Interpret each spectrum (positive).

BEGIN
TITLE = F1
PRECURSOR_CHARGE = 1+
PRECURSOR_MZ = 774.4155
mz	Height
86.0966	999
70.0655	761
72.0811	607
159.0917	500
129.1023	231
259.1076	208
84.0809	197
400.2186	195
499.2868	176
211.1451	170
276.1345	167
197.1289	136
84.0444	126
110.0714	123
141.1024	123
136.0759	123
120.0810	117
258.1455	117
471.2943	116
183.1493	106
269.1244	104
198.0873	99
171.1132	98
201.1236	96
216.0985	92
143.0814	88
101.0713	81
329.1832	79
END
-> By mass alone: 171.1132 C8H15N2O2+, 159.0917 C10H11N2+, 143.0814 C6H11N2O2+, 141.1024 C7H13N2O+, 136.0759 C8H10NO+, 120.0810 C8H10N+, 110.0714 C5H8N3+, 101.0713 C4H9N2O+, 86.0966 C5H12N+, 84.0809 C5H10N+, 84.0444 C4H6NO+, 72.0811 C4H10N+, 70.0655 C4H8N+. Often a marker: 159.0917 (tryptophan immonium), 86.0966 (leucine or isoleucine immonium), 84.0809 (lysine or pipecolate immonium); isomers are possible. No confident formula. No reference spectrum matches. It comes off at 203 s.

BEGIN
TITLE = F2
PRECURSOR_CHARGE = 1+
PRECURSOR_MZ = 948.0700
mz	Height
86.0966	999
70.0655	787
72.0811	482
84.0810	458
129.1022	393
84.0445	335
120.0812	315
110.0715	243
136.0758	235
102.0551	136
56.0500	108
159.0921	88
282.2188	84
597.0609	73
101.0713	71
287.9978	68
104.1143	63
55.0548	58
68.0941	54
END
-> By mass alone: 159.0921 C10H11N2+, 136.0758 C8H10NO+, 120.0812 C8H10N+, 110.0715 C5H8N3+, 102.0551 C4H8NO2+, 101.0713 C4H9N2O+, 86.0966 C5H12N+, 84.0810 C5H10N+, 84.0445 C4H6NO+, 72.0811 C4H10N+, 70.0655 C4H8N+, 56.0500 C3H6N+, 55.0548 C4H7+. Often a marker: 136.0758 (tyrosine immonium), 120.0812 (phenylalanine immonium), 110.0715 (histidine immonium); isomers are possible. No confident formula. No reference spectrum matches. It comes off at 329 s.

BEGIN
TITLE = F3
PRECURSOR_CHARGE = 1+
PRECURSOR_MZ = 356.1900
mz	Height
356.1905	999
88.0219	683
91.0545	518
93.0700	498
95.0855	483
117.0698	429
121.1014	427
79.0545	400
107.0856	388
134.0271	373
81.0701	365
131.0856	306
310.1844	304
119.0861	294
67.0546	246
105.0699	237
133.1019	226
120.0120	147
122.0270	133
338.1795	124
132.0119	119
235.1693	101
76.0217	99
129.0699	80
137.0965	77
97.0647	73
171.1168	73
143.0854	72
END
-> Ion formula probably C18H30NO4S+. It comes off at 265 s.
Peak assignments: 67.0546 C5H7+; 76.0217 C2H6NS+; 79.0545 C6H7+; 81.0701 C6H9+; 88.0219 C3H6NS+; 91.0545 C7H7+; 93.0700 C7H9+; 95.0855 C7H11+; 97.0647 C6H9O+; 105.0699 C8H9+; 107.0856 C8H11+; 117.0698 C9H9+; 119.0861 C9H11+; 120.0120 C3H6NO2S+; 121.1014 C9H13+; 122.0270 C3H8NO2S+; 129.0699 C10H9+; 131.0856 C10H11+; 132.0119 C4H6NO2S+; 133.1019 C10H13+; 134.0271 C4H8NO2S+; 137.0965 C9H13O+; 143.0854 C11H11+; 171.1168 C13H15+; 235.1693 C15H23O2+; 310.1844 C17H28NO2S+ (loss of CH2O2); 338.1795 C18H28NO3S+ (loss of H2O); 356.1905 C18H30NO4S+ precursor

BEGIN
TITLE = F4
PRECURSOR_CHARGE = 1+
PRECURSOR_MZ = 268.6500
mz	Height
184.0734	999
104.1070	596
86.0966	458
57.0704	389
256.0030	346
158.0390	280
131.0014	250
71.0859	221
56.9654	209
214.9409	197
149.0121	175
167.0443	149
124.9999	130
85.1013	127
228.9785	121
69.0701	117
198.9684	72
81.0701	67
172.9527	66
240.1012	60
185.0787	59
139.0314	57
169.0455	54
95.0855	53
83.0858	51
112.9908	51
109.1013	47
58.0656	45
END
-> By mass alone: 57.0704 C4H9+. No confident formula. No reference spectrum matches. It comes off at 383 s.

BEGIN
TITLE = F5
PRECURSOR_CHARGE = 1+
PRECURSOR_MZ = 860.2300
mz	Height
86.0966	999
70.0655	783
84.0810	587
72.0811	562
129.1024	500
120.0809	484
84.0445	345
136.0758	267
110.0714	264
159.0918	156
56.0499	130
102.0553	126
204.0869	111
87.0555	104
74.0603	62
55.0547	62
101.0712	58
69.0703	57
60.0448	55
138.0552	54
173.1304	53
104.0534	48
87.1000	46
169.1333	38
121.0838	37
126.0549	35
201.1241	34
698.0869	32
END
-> By mass alone: 159.0918 C10H11N2+, 138.0552 C7H8NO2+, 136.0758 C8H10NO+, 120.0809 C8H10N+, 110.0714 C5H8N3+, 102.0553 C4H8NO2+, 101.0712 C4H9N2O+, 87.0555 C3H7N2O+, 86.0966 C5H12N+, 84.0810 C5H10N+, 84.0445 C4H6NO+, 74.0603 C3H8NO+, 72.0811 C4H10N+, 70.0655 C4H8N+, 69.0703 C5H9+, 60.0448 C2H6NO+, 56.0499 C3H6N+, 55.0547 C4H7+. Often a marker: 159.0918 (tryptophan immonium), 136.0758 (tyrosine immonium), 120.0809 (phenylalanine immonium); isomers are possible. No confident formula. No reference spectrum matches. It comes off at 284 s.

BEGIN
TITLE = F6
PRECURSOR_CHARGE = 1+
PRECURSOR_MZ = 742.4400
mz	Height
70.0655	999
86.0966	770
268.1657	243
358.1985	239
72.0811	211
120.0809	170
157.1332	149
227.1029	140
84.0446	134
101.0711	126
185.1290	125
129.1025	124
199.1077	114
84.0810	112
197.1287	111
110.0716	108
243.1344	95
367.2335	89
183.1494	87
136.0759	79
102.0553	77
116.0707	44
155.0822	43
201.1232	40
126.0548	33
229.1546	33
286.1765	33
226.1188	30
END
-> By mass alone: 136.0759 C8H10NO+, 120.0809 C8H10N+, 102.0553 C4H8NO2+, 101.0711 C4H9N2O+, 86.0966 C5H12N+, 84.0810 C5H10N+, 84.0446 C4H6NO+, 72.0811 C4H10N+, 70.0655 C4H8N+. Often a marker: 120.0809 (phenylalanine immonium), 86.0966 (leucine or isoleucine immonium), 70.0655 (proline immonium); isomers are possible. No confident formula. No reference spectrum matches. It comes off at 204 s.

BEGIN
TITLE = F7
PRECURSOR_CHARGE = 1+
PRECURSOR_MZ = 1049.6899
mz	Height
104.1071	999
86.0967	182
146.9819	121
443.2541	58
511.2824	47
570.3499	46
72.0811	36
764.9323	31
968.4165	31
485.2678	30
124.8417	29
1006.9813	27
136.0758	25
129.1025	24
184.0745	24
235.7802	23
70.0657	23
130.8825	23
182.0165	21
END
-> By mass alone: 104.1071 C5H14NO+, 86.0967 C5H12N+. Often a marker: 104.1071 (choline); isomers are possible. No confident formula. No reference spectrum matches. It comes off at 392 s.

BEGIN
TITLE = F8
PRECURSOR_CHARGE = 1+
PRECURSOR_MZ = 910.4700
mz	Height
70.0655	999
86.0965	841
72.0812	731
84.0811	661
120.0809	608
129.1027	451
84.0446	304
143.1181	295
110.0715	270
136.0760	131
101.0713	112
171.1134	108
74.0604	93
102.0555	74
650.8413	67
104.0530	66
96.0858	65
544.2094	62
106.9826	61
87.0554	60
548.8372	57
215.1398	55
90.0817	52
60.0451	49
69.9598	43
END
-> By mass alone: 143.1181 C7H15N2O+, 136.0760 C8H10NO+, 120.0809 C8H10N+, 110.0715 C5H8N3+, 102.0555 C4H8NO2+, 101.0713 C4H9N2O+, 87.0554 C3H7N2O+, 86.0965 C5H12N+, 84.0811 C5H10N+, 84.0446 C4H6NO+, 74.0604 C3H8NO+, 72.0812 C4H10N+, 70.0655 C4H8N+. Often a marker: 120.0809 (phenylalanine immonium), 110.0715 (histidine immonium), 86.0965 (leucine or isoleucine immonium); isomers are possible. No confident formula. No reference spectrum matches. It comes off at 238 s.

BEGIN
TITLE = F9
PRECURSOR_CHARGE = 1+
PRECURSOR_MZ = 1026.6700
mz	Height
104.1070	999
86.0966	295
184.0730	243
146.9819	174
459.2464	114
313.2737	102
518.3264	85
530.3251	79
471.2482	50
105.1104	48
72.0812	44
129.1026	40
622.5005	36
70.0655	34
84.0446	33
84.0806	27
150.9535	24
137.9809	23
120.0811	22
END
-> By mass alone: 104.1070 C5H14NO+, 86.0966 C5H12N+. Often a marker: 104.1070 (choline); isomers are possible. No confident formula. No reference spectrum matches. It comes off at 366 s.

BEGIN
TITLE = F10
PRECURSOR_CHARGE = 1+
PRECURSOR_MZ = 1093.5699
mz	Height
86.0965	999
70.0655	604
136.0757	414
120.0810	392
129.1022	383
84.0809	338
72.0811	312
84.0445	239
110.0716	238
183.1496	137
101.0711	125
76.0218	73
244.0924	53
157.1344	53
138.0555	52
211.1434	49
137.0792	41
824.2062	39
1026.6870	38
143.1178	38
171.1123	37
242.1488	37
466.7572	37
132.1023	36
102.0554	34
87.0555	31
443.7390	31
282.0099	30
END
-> By mass alone: 157.1344 C8H17N2O+, 138.0555 C7H8NO2+, 120.0810 C8H10N+, 101.0711 C4H9N2O+, 86.0965 C5H12N+, 84.0809 C5H10N+, 84.0445 C4H6NO+, 72.0811 C4H10N+, 70.0655 C4H8N+. Often a marker: 120.0810 (phenylalanine immonium), 86.0965 (leucine or isoleucine immonium), 84.0809 (lysine or pipecolate immonium); isomers are possible. No confident formula. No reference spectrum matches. It comes off at 330 s.

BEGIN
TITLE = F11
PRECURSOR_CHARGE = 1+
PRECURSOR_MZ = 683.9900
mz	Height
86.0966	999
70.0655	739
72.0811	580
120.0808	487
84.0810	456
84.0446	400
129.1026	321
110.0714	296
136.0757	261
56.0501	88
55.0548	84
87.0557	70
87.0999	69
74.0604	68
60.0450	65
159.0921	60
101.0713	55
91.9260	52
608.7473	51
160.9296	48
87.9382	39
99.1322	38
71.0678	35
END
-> By mass alone: 159.0921 C10H11N2+, 120.0808 C8H10N+, 110.0714 C5H8N3+, 101.0713 C4H9N2O+, 87.0557 C3H7N2O+, 86.0966 C5H12N+, 84.0810 C5H10N+, 84.0446 C4H6NO+, 74.0604 C3H8NO+, 72.0811 C4H10N+, 70.0655 C4H8N+, 60.0450 C2H6NO+, 56.0501 C3H6N+, 55.0548 C4H7+. Often a marker: 120.0808 (phenylalanine immonium), 110.0714 (histidine immonium), 86.0966 (leucine or isoleucine immonium); isomers are possible. No confident formula. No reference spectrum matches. It comes off at 285 s.

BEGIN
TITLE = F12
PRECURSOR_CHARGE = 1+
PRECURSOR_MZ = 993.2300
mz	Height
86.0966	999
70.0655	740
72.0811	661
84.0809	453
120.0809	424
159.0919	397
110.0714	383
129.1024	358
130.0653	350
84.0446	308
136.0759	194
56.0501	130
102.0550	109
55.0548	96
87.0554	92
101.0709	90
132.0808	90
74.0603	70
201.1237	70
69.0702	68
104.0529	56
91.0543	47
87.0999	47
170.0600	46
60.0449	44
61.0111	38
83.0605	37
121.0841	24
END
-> By mass alone: 159.0919 C10H11N2+, 136.0759 C8H10NO+, 132.0808 C9H10N+, 130.0653 C9H8N+, 120.0809 C8H10N+, 110.0714 C5H8N3+, 102.0550 C4H8NO2+, 101.0709 C4H9N2O+, 87.0554 C3H7N2O+, 86.0966 C5H12N+, 84.0809 C5H10N+, 84.0446 C4H6NO+, 74.0603 C3H8NO+, 72.0811 C4H10N+, 70.0655 C4H8N+, 69.0702 C5H9+, 56.0501 C3H6N+, 55.0548 C4H7+. Often a marker: 159.0919 (tryptophan immonium), 136.0759 (tyrosine immonium), 130.0653 (indole methylene); isomers are possible. No confident formula. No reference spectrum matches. It comes off at 285 s.

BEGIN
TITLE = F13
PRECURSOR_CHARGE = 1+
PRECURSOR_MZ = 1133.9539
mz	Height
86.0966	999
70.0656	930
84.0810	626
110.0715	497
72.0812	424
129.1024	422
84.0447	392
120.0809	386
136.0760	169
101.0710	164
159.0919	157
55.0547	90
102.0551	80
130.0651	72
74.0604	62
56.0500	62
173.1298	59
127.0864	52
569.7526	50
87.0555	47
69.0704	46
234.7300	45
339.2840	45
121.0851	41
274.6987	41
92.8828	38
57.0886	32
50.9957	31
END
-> By mass alone: 159.0919 C10H11N2+, 136.0760 C8H10NO+, 130.0651 C9H8N+, 120.0809 C8H10N+, 110.0715 C5H8N3+, 102.0551 C4H8NO2+, 101.0710 C4H9N2O+, 86.0966 C5H12N+, 84.0810 C5H10N+, 84.0447 C4H6NO+, 74.0604 C3H8NO+, 72.0812 C4H10N+, 70.0656 C4H8N+, 56.0500 C3H6N+, 55.0547 C4H7+. Often a marker: 159.0919 (tryptophan immonium), 136.0760 (tyrosine immonium), 120.0809 (phenylalanine immonium); isomers are possible. No confident formula. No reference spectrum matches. It comes off at 281 s.

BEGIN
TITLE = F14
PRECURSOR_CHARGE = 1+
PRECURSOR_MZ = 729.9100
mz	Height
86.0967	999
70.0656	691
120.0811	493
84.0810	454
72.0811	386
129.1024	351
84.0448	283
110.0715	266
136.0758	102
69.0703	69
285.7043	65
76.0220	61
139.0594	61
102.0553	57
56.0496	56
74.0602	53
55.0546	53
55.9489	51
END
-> By mass alone: 136.0758 C8H10NO+, 120.0811 C8H10N+, 110.0715 C5H8N3+, 102.0553 C4H8NO2+, 86.0967 C5H12N+, 84.0810 C5H10N+, 84.0448 C4H6NO+, 74.0602 C3H8NO+, 72.0811 C4H10N+, 70.0656 C4H8N+, 69.0703 C5H9+, 56.0496 C3H6N+, 55.0546 C4H7+. Often a marker: 120.0811 (phenylalanine immonium), 110.0715 (histidine immonium), 86.0967 (leucine or isoleucine immonium); isomers are possible. No confident formula. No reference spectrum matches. It comes off at 324 s.

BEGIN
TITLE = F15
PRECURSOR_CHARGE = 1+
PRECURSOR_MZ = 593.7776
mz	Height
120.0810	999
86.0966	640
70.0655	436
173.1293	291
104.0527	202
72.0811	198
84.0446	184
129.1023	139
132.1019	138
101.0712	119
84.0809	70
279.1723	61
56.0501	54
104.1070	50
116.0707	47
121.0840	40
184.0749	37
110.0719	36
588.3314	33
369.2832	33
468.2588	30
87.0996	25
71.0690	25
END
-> By mass alone: 132.1019 C6H14NO2+, 120.0810 C8H10N+, 104.1070 C5H14NO+, 101.0712 C4H9N2O+, 86.0966 C5H12N+, 84.0809 C5H10N+, 84.0446 C4H6NO+, 72.0811 C4H10N+, 70.0655 C4H8N+, 56.0501 C3H6N+. Often a marker: 120.0810 (phenylalanine immonium), 84.0446 (glutamate or glutamine fragment), 70.0655 (proline immonium); isomers are possible. No confident formula. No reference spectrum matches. It comes off at 245 s.

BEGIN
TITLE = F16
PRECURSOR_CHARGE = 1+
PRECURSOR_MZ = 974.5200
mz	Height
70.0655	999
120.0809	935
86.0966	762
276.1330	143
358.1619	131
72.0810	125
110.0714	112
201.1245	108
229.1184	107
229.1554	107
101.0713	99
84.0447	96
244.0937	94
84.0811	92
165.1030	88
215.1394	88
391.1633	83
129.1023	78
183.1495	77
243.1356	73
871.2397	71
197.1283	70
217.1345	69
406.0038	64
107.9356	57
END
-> [M+H]+ of C46H71N9O14; a weak lead is Ovemotide, CC(C)CC(NC(=O)C(N)Cc1ccc(O)cc1)C(=O)NC(CCC(=O)O)C(=O)N1CCCC1C(=O)NCC(=O)N1CCCC1C(=O)NC(C(=O)NC(C(=O)NC(C(=O)O)C(C)C)C(C)O)C(C)C or something close to it. It comes off at 225 s.
Peak assignments: 70.0655 C4H8N+; 72.0810 C4H10N+; 84.0447 C4H6NO+; 84.0811 C5H10N+; 86.0966 C5H12N+; 101.0713 C4H9N2O+; 110.0714 C5H8N3+; 120.0809 C8H10N+; 165.1030 C9H13N2O+; 183.1495 C10H19N2O+; 197.1283 C10H17N2O2+; 201.1245 C9H17N2O3+; 215.1394 C10H19N2O3+; 217.1345 C13H17N2O+; 229.1184 C10H17N2O4+; 229.1554 C11H21N2O3+; 243.1356 C12H15N6+
Chance of each structure for C46H71N9O14 [M+H]+: Ovemotide, CC(C)CC(NC(=O)C(N)Cc1ccc(O)cc1)C(=O)NC(CCC(=O)O)C(=O)N1CCCC1C(=O)NCC(=O)N1CCCC1C(=O)NC(C(=O)NC(C(=O)NC(C(=O)O)C(C)C)C(C)O)C(C)C (47%); something else (53%)

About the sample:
Sample origin: Mus musculus
Mass spectrometer: Q Exactive
Method: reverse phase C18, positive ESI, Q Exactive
Extract: methanol-water (1:1)
Material: stomach
Study: ABX 3D Mouse Plates 1-16
Keywords: 3DMouse
MassIVE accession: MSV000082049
